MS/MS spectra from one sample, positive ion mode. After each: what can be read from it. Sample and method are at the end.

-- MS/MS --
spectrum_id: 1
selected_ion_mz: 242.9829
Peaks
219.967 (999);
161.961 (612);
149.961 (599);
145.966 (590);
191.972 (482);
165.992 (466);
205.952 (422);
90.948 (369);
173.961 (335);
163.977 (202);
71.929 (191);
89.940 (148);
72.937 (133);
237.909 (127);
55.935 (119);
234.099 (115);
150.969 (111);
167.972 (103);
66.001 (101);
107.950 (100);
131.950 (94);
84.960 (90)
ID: Likely inorganic or metal-containing ion. It comes off at 11.2 min. Collision energy 30.

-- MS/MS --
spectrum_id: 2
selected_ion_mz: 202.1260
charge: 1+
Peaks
202.126 (999) <C10H20NOS+ (precursor)>;
138.128 (414) <C9H16N+ (piece *CCCCCCCCC#N)>;
178.960 (286);
114.956 (283);
132.967 (238);
93.070 (153) <C7H9+>;
72.081 (143) <C4H10N+>;
128.107 (121) <C7H14NO+ (loss of C3H6S)>;
65.006 (100) <CH5OS+>;
121.101 (98) <C9H13+ (loss of CH7NOS)>;
112.112 (79) <C7H14N+ (piece *CCCCCCC#N)>;
113.107 (72);
82.065 (71) <C5H8N+ (piece *CCCCC#N)>;
79.054 (71) <C6H7+>;
81.070 (50) <C6H9+>;
196.970 (48);
84.081 (47) <C5H10N+ (piece *CCCCC#N)>;
96.081 (45) <C6H10N+ (piece *CCCCCC#N)>;
185.166 (39);
184.180 (38);
95.086 (25) <C7H11+>;
129.138 (24);
58.065 (17) <C3H8N+>;
150.977 (16);
70.065 (13);
57.935 (13);
56.050 (12);
82.936 (12);
67.054 (12);
154.019 (12);
51.012 (11);
55.055 (10)
ID: Likely 9-methanesulfinylnonanenitrile, C[S+]([O-])CCCCCCCCC#N (C10H19NOS, [M+H]+). It comes off at 9.7 min. Collision energy 30.
Possible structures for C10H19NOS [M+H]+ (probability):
- 9-methanesulfinylnonanenitrile, C[S+]([O-])CCCCCCCCC#N, p=0.74
- not listed, p=0.26

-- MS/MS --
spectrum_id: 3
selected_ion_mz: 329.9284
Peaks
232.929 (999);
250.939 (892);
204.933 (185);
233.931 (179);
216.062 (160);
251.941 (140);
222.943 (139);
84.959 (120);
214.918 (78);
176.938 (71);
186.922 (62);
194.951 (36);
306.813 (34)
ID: Likely inorganic or metal-containing ion. It comes off at 10.2 min. Collision energy 30.

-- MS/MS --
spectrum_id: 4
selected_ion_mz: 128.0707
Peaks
128.071 (999) <C6H10NO2+ (precursor)>;
82.065 (626) <C5H8N+ (loss of CH2O2)>;
100.076 (224) <C5H10NO+ (loss of CO)>;
86.060 (154) <C4H8NO+ (loss of C2H2O)>;
97.107 (138)
ID: Likely formula C6H9NO2 ([M+H]+, ion C6H10NO2+). Class: Carboxylic acids and derivatives. It comes off at 11.6 min. Collision energy 30.

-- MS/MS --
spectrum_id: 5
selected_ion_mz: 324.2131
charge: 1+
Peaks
324.213 (999) <C13H30N3O6+ (precursor)>;
72.081 (500) <C4H10N+>;
236.112 (299) <C9H18NO6+ (loss of C4H12N2)>;
240.996 (269);
307.187 (266) <C13H27N2O6+ (loss of NH3)>;
75.092 (196) <C3H11N2+>;
146.165 (181) <C7H20N3+>;
222.985 (171);
129.139 (142) <C7H17N2+>;
289.176 (74) <C13H25N2O5+ (loss of H2O + NH3)>;
198.985 (73);
319.088 (66);
235.129 (37) <C9H19N2O5+ (loss of C4H11NO)>;
162.040 (33) <C5H8NO5+>;
112.112 (27) <C7H14N+>;
98.097 (25) <C6H12N+>;
58.065 (25) <C3H8N+>;
146.063 (20);
253.139 (17);
63.906 (15)
ID: Best ion formula, uncertain: C13H30N3O6+. It comes off at 9.8 min. Collision energy 30.

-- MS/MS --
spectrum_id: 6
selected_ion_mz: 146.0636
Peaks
72.081 (999) <C4H10N+ (loss of C2H2OS)>;
112.112 (270);
146.063 (195) <C6H12NOS+ (precursor)>;
129.139 (141);
55.055 (127) <C4H7+ (loss of C2H5NOS)>;
61.011 (117) <C2H5S+ (loss of C4H7NO)>;
82.065 (115) <C5H8N+ (loss of CH4OS)>;
101.042 (112) <C5H9S+ (loss of CH3NO)>;
87.026 (89) <C4H7S+ (loss of C2H5NO)>;
98.060 (76) <C5H8NO+ (loss of CH4S)>;
75.092 (67);
58.066 (65) <C3H8N+ (loss of C3H4OS)>;
65.006 (57) <CH5OS+ (loss of C5H7N)>;
84.081 (36);
81.034 (32);
75.027 (28);
129.037 (27)
ID: Likely formula C6H11NOS ([M+H]+, ion C6H12NOS+). Class: Sulfoxides. The spectrum may be mixed. It comes off at 11.5 min. Collision energy 30.
Possible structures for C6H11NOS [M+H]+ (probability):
- 5-methylsulfinylpentyl nitrile, C[S+]([O-])CCCCC#N, p=0.53
- not listed, p=0.47

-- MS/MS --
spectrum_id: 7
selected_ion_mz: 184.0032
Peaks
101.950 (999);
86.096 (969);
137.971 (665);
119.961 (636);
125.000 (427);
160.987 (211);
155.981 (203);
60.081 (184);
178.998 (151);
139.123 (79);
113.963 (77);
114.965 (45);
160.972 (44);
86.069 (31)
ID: Likely inorganic or metal-containing ion. This scan alone may not settle the call. It comes off at 11.8 min. Collision energy 30.

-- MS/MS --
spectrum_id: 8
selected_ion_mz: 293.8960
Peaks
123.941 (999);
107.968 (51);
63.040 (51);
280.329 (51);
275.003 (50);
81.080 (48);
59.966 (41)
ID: Likely inorganic or metal-containing ion. It comes off at 13.5 min. Collision energy 30.

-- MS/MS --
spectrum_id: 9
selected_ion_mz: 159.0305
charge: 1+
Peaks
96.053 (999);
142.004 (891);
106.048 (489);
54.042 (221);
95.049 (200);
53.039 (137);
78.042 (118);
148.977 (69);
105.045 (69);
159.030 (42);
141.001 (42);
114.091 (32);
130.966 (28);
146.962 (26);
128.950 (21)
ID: Losses from the precursor: NH3 to 142.004. Fragments with one fitting formula: 95.049 C6H7O+, 53.039 C4H5+. It comes off at 14.8 min. Collision energy 30.

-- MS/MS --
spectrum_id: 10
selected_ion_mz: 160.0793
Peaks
95.049 (999) <C6H7O+ (loss of CH7NS)>;
142.996 (691);
105.045 (393);
53.039 (241) <C4H5+>;
96.081 (223) <C6H10N+ (loss of CH4OS)>;
160.079 (201) <C7H14NOS+ (precursor)>;
77.039 (107) <C6H5+ (loss of CH9NOS)>;
67.054 (94) <C5H7+ (loss of C2H7NOS)>;
69.070 (89) <C5H9+ (loss of C2H5NOS)>;
115.058 (56) <C6H11S+ (loss of CH3NO)>;
65.006 (35);
72.081 (28);
61.011 (21)
ID: Tentatively 6-methylsulfinylhexanenitrile, C[S+]([O-])CCCCCC#N (C7H13NOS, [M+H]+). It comes off at 13.3 min. Collision energy 30.
Possible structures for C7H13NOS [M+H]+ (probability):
- 6-methylsulfinylhexanenitrile, C[S+]([O-])CCCCCC#N, p=0.51
- 6-(methylthio)hexanenitrile oxide, CSCCCCCC#[N+][O-], p=0.07
- not listed, p=0.42

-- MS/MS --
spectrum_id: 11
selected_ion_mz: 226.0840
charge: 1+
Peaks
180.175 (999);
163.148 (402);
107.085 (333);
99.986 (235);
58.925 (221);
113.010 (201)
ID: Composition C9H17KNO3+; not identified further. This ion alone may not settle the call. It comes off at 15.0 min. Collision energy 30.

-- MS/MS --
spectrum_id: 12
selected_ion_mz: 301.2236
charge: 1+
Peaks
301.223 (999) <C14H29N4O3+ (precursor)>;
129.139 (896) <C7H17N2+>;
112.112 (574) <C7H14N+>;
227.139 (392) <C11H19N2O3+ (loss of C3H10N2)>;
158.081 (268) <C7H12NO3+>;
84.081 (120) <C5H10N+>;
58.066 (42) <C3H8N+>;
72.081 (37) <C4H10N+>;
214.929 (29);
110.097 (22)
ID: Likely formula C14H28N4O3 ([M+H]+, ion C14H29N4O3+). It comes off at 9.5 min. Collision energy 30.
Possible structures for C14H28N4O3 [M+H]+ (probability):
- NCCCNCCCCNCCCNC(=O)C=CC(=O)O (in silico), p=0.15
- not listed, p=0.85

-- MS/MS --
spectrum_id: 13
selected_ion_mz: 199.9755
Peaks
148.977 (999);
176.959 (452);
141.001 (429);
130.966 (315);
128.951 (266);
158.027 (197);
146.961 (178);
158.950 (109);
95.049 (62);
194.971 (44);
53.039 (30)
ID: Likely inorganic or metal-containing ion. It comes off at 12.0 min. Collision energy 30.

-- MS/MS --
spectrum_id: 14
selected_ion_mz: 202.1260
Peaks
202.126 (999) <C10H20NOS+ (precursor)>;
138.128 (354) <C9H16N+ (piece *CCCCCCCCC#N)>;
93.070 (148) <C7H9+>;
65.006 (106) <CH5OS+>;
121.101 (74) <C9H13+ (loss of CH7NOS)>;
82.065 (66) <C5H8N+ (piece *CCCCC#N)>;
96.081 (54) <C6H10N+ (piece *CCCCCC#N)>;
79.054 (46) <C6H7+>;
149.961 (39);
95.086 (39) <C7H11+>;
81.070 (37) <C6H9+>;
72.937 (17);
148.019 (16);
55.935 (13);
72.081 (12);
167.972 (12);
90.948 (12);
163.976 (10);
178.959 (10)
ID: Likely 9-methanesulfinylnonanenitrile, C[S+]([O-])CCCCCCCCC#N (C10H19NOS, [M+H]+). It comes off at 11.1 min. Collision energy 30.
Possible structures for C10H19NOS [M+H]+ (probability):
- 9-methanesulfinylnonanenitrile, C[S+]([O-])CCCCCCCCC#N, p=0.77
- not listed, p=0.23

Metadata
Species: Arabidopsis thaliana
Acquired on: Thermo Q Exactive HF hybrid Orbitrap
Material: plant tissue
Method: HILIC amide, positive mode
Dataset: Arabidopsis Nit1 knockout metabolomics
Repository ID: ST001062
